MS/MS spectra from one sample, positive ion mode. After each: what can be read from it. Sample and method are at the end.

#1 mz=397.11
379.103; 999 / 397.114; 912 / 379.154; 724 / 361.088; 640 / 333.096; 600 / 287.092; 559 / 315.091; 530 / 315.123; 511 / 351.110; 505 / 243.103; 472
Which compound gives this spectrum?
Reads as calcium adduct ion (CaC16H25N2O5S+). A better scan would help confirm this. RT 2.6 min.

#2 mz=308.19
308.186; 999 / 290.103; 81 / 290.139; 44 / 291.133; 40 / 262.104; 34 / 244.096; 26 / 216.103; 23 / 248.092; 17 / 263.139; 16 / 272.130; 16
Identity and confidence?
No formula scored well. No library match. RT 2.6 min.

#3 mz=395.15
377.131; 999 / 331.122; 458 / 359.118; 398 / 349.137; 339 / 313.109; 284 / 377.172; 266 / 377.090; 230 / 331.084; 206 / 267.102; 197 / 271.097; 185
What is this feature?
Reads as calcium adduct ion (CaC16H32O6Cl+). RT 2.6 min.

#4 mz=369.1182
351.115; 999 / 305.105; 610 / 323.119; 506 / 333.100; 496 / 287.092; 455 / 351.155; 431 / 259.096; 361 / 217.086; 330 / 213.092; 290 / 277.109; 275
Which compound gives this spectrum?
No formula scored well. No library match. RT 2.6 min.

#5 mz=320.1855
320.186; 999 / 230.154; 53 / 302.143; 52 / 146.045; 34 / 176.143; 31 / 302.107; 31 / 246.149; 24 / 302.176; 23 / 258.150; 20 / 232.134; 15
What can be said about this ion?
Fragments with one fitting formula: 146.045 C5H8NO4+. No formula scored well. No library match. RT 2.6 min.

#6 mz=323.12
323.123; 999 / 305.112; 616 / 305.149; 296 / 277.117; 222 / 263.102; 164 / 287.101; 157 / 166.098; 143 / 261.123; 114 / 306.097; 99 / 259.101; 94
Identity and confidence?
No formula scored well. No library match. RT 2.6 min.

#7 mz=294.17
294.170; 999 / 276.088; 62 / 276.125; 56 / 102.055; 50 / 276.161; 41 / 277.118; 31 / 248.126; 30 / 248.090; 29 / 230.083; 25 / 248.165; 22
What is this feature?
Fragments with one fitting formula: 102.055 C4H8NO2+. No formula scored well. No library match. RT 2.7 min.

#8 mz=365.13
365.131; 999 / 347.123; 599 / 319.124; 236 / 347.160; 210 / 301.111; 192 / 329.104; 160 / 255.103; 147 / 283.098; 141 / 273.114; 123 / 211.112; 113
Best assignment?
Likely metal adduct ion. RT 2.6 min.

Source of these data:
Source given for the study: environmental samples
MS platform: Q Exactive
Method: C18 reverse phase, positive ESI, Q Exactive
Material: seawater dissolved organic matter
Extract: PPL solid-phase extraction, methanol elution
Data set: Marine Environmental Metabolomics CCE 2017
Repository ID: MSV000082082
